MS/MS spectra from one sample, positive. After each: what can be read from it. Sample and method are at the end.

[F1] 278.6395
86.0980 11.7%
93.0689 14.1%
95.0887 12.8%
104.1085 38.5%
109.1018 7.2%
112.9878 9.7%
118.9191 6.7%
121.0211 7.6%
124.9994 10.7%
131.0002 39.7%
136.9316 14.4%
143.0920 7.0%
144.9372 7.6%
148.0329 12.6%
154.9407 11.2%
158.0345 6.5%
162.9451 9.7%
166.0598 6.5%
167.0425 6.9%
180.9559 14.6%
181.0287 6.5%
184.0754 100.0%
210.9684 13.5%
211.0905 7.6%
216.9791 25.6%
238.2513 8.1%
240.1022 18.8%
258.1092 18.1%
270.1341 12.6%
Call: Not annotated. RT = 437 s

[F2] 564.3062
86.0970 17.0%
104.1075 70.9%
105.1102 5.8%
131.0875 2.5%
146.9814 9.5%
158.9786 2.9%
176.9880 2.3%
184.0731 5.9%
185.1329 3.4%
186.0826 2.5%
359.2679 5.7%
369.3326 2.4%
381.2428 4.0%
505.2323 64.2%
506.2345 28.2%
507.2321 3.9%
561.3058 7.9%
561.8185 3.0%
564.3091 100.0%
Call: Likely the lipid LPC 20:5 (C28H48NO7P, [M+Na]+). Estimated probability 0.89. RT = 436 s.
Annotated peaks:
m/z 564.3091 precursor
m/z 505.2323 C25H39NaO7P+
m/z 381.2428 C25H33O3+
m/z 359.2679 C18H41NaO3P+
m/z 185.1329 C14H17+
m/z 146.9814 C2H5NaO4P+
m/z 104.1075 C5H14NO+
m/z 86.0970 C5H12N+

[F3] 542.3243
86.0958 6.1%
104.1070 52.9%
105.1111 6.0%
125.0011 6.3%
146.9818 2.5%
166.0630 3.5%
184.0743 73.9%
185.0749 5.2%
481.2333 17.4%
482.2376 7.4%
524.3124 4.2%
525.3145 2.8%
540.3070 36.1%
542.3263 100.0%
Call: Tentatively the lipid LPC 20:5 (C28H48NO7P, [M+H]+). A better scan would help confirm this. Estimated probability 0.61. RT = 438 s.
Annotated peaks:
m/z 542.3263 precursor
m/z 524.3124 C28H47NO6P+
m/z 184.0743 C5H15NO4P+
m/z 166.0630 C5H13NO3P+
m/z 104.1070 C5H14NO+
m/z 86.0958 C5H12N+

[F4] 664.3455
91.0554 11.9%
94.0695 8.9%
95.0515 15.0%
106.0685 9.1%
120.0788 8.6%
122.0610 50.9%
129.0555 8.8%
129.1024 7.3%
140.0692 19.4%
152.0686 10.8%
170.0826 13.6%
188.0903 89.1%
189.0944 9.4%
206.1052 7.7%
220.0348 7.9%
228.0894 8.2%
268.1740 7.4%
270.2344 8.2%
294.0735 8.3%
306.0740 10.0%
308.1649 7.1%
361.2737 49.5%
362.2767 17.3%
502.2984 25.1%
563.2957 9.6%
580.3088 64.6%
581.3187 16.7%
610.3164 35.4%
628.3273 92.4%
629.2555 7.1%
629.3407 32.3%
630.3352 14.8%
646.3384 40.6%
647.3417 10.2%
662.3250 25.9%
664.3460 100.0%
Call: Best ion formula, uncertain: C31H55NO12P+. RT = 443 s

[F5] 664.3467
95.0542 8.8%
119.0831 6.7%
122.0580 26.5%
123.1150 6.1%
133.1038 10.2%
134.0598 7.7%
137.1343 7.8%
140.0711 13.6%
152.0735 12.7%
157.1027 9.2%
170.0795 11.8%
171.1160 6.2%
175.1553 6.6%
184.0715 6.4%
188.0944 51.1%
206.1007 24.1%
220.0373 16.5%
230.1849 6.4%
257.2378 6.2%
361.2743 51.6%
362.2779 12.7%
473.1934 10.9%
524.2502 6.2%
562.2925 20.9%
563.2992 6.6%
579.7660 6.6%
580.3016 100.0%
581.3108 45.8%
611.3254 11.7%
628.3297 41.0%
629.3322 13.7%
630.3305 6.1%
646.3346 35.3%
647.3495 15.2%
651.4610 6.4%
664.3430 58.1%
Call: Likely formula C31H54NO12P ([M+H]+, ion C31H55NO12P+). Estimated probability 0.71. RT = 446 s.
Ranked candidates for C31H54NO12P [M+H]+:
CCCCCC=CCC=CCC=CCC=CCCCC(=O)OC(CO)COP(=O)(O)OCCNCC1(O)OCC(O)C(O)C1O (in silico), p=8%
CCCCCC=CCC=CCC=CCC=CCCCC(=O)OCC(O)COP(=O)(O)OCCNCC1(O)OCC(O)C(O)C1O (in silico), p=6%
none of these, p=86%
Annotated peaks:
m/z 664.3430 precursor
m/z 646.3346 C31H53NO11P+
m/z 580.3016 C30H47NO8P+
m/z 563.2992 C27H48O10P+
m/z 562.2925 C30H45NO7P+
m/z 473.1934 C22H34O9P+
m/z 361.2743 C23H37O3+
m/z 220.0373 C7H11NO5P+
m/z 171.1160 C13H15+
m/z 140.0711 C7H10NO2+
m/z 134.0598 C8H8NO+

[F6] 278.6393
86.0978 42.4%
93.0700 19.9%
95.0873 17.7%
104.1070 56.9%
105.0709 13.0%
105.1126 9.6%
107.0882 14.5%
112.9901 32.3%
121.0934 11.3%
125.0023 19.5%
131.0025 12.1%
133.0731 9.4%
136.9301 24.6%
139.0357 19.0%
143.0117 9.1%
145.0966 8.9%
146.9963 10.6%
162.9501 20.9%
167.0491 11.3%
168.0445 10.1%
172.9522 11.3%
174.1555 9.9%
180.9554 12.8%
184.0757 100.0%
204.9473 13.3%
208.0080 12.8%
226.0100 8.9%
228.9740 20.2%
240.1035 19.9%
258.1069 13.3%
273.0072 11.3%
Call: Unassigned. RT = 438 s

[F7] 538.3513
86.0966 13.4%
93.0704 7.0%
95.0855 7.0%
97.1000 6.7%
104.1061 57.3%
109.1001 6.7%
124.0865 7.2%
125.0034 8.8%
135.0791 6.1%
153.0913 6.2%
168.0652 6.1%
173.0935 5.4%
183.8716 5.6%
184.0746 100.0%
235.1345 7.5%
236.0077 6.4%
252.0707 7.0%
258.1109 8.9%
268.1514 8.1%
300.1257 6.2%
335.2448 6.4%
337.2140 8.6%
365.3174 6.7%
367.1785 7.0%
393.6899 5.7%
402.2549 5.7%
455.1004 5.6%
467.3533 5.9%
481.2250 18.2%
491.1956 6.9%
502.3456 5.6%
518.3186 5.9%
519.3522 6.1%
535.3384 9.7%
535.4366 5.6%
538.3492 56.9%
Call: Ion formula C26H53NO8P+; adduct and structure open. RT = 444 s

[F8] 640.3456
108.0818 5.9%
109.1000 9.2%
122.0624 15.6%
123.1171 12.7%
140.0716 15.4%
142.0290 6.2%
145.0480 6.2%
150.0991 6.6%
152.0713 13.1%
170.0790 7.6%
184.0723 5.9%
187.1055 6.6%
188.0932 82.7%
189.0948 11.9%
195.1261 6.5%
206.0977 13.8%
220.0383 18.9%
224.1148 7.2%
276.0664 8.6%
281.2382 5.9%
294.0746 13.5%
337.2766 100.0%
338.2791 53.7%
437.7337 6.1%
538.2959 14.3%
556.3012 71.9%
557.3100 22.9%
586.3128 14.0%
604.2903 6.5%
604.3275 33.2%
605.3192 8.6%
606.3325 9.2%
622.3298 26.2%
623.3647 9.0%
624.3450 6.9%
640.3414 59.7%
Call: Neutral losses: 3 H2O to 586.3128. Fragments with one fitting formula: 123.1171 C9H15+. RT = 444 s

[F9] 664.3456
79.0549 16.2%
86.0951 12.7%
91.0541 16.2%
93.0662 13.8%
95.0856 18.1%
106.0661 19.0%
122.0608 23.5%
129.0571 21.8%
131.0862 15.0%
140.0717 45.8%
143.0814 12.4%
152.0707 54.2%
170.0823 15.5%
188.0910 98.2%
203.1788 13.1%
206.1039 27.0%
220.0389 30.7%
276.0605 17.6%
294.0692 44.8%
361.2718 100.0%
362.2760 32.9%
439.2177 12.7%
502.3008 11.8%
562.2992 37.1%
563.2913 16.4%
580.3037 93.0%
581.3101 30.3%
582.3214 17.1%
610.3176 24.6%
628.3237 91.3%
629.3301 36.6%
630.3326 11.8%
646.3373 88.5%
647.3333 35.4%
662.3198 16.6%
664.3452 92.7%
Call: Likely formula C31H54NO12P ([M+H]+, ion C31H55NO12P+). Estimated probability 0.72. RT = 444 s.
Ranked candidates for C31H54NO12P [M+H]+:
CCCCCC=CCC=CCC=CCC=CCCCC(=O)OC(CO)COP(=O)(O)OCCNCC1(O)OCC(O)C(O)C1O (in silico), p=8%
CCCCCC=CCC=CCC=CCC=CCCCC(=O)OCC(O)COP(=O)(O)OCCNCC1(O)OCC(O)C(O)C1O (in silico), p=6%
none of these, p=86%
Annotated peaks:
m/z 664.3452 precursor
m/z 646.3373 C31H53NO11P+
m/z 629.3301 C31H52NO10P+•
m/z 628.3237 C31H51NO10P+
m/z 582.3214 C30H49NO8P+
m/z 580.3037 C30H47NO8P+
m/z 502.3008 C25H44NO9+
m/z 203.1788 C15H23+
m/z 188.0910 C8H14NO4+
m/z 152.0707 C8H10NO2+
m/z 131.0862 C10H11+
m/z 129.0571 C9H7N+•
m/z 122.0608 C7H8NO+
m/z 106.0661 C7H8N+
m/z 95.0856 C7H11+
m/z 91.0541 C7H7+
m/z 79.0549 C6H7+

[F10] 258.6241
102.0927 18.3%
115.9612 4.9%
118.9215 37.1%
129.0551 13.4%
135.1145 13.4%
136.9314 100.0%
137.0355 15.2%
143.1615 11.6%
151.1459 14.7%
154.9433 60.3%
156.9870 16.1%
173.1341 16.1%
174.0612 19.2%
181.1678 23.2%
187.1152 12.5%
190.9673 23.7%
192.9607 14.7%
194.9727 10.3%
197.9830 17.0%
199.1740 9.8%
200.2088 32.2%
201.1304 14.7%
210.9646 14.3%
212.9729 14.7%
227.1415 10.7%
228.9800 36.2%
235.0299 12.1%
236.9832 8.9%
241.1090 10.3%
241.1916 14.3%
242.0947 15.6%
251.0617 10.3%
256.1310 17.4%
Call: Reads as inorganic or metal-containing ion. A better scan would help confirm this. Estimated probability 0.78. RT = 447 s

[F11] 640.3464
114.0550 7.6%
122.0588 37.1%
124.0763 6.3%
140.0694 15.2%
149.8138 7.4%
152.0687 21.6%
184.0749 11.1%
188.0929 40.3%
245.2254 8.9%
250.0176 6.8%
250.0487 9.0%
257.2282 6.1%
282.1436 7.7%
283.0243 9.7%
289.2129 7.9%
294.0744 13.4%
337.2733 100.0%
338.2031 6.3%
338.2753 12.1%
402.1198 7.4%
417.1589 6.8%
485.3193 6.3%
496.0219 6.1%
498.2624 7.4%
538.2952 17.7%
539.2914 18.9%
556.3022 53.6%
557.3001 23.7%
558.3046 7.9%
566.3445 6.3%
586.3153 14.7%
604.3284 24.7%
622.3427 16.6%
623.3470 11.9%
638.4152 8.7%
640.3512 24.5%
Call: [M+H]+ of C29H54NO12P; a weak lead is CCCCCC=CCC=CCCCCCCCC(=O)OCC(O)COP(=O)(O)OCCNCC1(O)OCC(O)C(O)C1O or something close to it. RT = 445 s

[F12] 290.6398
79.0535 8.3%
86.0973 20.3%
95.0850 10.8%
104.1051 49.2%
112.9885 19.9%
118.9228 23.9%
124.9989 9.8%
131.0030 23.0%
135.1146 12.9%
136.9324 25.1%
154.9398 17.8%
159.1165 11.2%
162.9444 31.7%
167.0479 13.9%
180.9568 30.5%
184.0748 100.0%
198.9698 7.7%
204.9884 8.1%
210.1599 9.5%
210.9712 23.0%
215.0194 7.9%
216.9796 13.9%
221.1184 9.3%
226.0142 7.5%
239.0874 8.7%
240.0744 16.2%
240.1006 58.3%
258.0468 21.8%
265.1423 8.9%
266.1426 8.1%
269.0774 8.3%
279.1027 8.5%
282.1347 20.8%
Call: Fragments with one fitting formula: 79.0535 C6H7+. RT = 436 s

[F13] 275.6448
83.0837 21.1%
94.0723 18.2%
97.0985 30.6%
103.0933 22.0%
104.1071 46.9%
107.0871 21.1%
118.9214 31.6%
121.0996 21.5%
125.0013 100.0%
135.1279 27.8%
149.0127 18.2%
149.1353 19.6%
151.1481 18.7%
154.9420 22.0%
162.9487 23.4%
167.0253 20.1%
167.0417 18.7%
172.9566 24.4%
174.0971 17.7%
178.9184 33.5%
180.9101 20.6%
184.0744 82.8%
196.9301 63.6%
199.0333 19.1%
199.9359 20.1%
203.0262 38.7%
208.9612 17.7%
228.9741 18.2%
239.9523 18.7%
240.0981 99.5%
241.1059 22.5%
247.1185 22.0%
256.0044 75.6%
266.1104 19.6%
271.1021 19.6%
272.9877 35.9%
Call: Unknown. RT = 441 s

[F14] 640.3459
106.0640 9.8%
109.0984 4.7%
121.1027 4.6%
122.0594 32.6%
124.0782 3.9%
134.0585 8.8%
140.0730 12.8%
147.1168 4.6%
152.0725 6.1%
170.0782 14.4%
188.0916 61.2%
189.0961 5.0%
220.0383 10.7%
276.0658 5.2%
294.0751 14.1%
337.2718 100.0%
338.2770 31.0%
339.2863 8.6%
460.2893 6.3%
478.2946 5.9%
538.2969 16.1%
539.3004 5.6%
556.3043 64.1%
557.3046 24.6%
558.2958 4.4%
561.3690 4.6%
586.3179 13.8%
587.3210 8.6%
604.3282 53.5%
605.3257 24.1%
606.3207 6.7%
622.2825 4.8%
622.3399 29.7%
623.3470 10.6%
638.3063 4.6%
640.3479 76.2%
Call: Best ion formula, uncertain: C29H55NO12P+. A better scan would help confirm this. RT = 442 s

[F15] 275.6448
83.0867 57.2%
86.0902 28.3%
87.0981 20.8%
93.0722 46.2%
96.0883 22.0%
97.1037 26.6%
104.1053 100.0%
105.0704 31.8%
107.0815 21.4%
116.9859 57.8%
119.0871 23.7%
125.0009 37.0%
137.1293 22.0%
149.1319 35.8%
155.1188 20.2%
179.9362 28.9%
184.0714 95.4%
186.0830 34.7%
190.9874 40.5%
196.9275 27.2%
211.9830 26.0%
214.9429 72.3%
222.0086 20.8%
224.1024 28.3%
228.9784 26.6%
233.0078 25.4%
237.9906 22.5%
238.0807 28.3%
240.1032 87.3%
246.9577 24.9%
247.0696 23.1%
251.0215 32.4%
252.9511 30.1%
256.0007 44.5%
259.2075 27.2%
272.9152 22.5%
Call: No confident match or formula. RT = 439 s

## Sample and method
Organism or sample type: Homo sapiens
Acquired on: maXis 4G
Study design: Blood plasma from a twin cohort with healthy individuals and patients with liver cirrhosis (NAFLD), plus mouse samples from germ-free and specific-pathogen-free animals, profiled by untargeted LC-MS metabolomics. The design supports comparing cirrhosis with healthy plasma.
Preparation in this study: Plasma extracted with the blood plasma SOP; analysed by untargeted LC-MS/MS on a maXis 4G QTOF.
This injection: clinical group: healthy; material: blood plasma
Data set: Nobel twin study blood plasma
Accession: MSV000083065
